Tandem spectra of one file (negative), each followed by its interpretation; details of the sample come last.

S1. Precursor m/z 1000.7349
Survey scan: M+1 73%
257.225 : 206, 269.248 : 391 <C17H33O2->, 281.250 : 386, 301.217 : 1000 <C20H29O2->, 373.898 : 204, 1000.741 : 545 <C59H103NO9P- precursor>
What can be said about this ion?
Tentative composition C59H103NO9P-. This scan alone may not settle the call. Retention 17.5 min. Energy setting: 30.
Ranked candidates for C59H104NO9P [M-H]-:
  0.14 CCC=CCC=CCC=CCC=CCC=CCCCC(=O)OC(COC(=O)CCCCC=CCCCCCCCCCCC)COP(=O)(O)OCCNC(=O)CCCCCCCCCCCCCCC
  0.86 other

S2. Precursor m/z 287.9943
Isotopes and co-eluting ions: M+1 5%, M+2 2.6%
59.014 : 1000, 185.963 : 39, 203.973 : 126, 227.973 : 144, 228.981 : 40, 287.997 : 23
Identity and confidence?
Precursor loses C2H4O2 to 227.973. Ranked ion formulas (unconfirmed): C8H8N3O5P2- 0.65; C6H11NO8PS- 0.27. Top candidate: [M-H]- of C8H9N3O5P2. If C8H8N3O5P2-: fragments: 227.973 C6H4N3O3P2-, 203.973 C4H4N3O3P2-, 59.014 C2H3O2-. Retention 17.5 min. Energy setting: 30.

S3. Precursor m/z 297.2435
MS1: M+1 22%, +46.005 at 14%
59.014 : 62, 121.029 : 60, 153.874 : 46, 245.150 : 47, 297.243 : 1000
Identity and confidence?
Tentative composition C18H33O3-. Retention 17.5 min. Energy setting: 30.

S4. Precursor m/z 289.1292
57.035 : 72 <C3H5O->, 59.014 : 1000 <C2H3O2->, 60.017 : 98, 113.025 : 38, 113.061 : 71 <C6H9O2->, 186.964 : 47, 204.976 : 88, 228.975 : 119, 257.226 : 40, 289.131 : 123 <C13H21O7- precursor>
What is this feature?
Tentative composition C13H21O7-. This scan alone may not settle the call. The spectrum may be mixed. Retention 17.5 min. Energy setting: 30.

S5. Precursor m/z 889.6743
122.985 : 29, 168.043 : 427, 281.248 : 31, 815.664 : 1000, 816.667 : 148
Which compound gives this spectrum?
Tentative composition C49H95NO10P-. The selected precursor is its M+1 isotope peak. The spectrum may be mixed. Retention 17.5 min. Energy setting: 30.

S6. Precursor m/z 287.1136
50.955 : 24, 59.014 : 1000 <C2H3O2->, 73.029 : 35, 87.009 : 31, 91.975 : 25, 105.022 : 25, 112.059 : 31, 129.055 : 26, 185.963 : 41, 203.974 : 103, 227.973 : 146, 280.174 : 28, 287.116 : 55 <C13H19O7- precursor>
Identity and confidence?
Tentative composition C13H19O7-. The spectrum may be mixed. Retention 17.5 min. Energy setting: 30.

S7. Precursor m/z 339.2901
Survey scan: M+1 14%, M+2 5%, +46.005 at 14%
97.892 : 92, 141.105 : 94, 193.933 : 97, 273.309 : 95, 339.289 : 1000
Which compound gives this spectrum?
Tentative composition C21H39O3-. This scan alone may not settle the call. Retention 17.5 min. Energy setting: 30.

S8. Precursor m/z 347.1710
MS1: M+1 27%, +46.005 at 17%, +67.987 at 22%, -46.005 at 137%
59.014 : 1000 <C2H3O2->, 73.030 : 135 <C3H5O2->, 90.040 : 146, 94.023 : 158, 128.834 : 125, 347.174 : 176 <C16H27O8- precursor>
Identity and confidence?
Tentative composition C16H27O8-. Retention 17.5 min. Energy setting: 30.

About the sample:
Sample origin: Caenorhabditis elegans
MS platform: Thermo Orbitrap ID-X Tribrid
Sample metadata: material: whole worms (day 1 adults); genotype: wild type; medium: NGM plates with OP50, 51 mM NaCl; method: negative mode lipidomics, C18; time: day 1 adult; sample source: C.Elegans tissue
Project: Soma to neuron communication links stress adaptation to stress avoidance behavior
